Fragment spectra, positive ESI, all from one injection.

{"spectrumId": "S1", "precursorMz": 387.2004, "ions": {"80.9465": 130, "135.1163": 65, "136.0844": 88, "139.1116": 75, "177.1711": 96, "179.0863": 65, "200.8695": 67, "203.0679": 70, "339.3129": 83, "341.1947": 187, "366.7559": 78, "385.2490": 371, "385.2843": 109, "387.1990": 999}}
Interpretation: Mass differences fit CH2O2 to 341.1947. By mass alone: 135.1163 C10H15+. tR 8.7 min.

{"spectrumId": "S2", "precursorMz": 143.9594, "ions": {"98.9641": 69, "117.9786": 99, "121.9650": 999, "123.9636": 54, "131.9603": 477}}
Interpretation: Likely inorganic or metal-containing ion. A better scan would help confirm this. tR 10.5 min.

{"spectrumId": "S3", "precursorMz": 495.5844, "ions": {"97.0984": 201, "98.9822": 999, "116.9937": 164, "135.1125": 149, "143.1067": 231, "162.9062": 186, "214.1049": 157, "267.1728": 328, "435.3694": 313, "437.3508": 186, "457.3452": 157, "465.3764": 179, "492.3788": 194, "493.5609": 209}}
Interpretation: By mass alone: 143.1067 C8H15O2+, 135.1125 C5H15N2O2+. tR 8.8 min.

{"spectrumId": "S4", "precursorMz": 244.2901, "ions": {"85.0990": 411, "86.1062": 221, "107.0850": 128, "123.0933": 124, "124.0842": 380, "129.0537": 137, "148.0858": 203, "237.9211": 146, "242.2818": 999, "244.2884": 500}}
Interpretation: No confident match or formula. tR 7.3 min.

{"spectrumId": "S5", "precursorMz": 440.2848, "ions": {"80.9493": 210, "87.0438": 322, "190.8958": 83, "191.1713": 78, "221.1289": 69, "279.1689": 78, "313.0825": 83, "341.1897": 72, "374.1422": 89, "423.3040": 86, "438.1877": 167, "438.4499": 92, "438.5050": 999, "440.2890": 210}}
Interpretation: By mass alone: 87.0438 C4H7O2+. tR 10.0 min.

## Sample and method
MS platform: maXis
Study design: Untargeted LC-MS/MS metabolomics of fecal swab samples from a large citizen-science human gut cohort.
Run type: blank
Title: AmericanGut3K dataset
Accession: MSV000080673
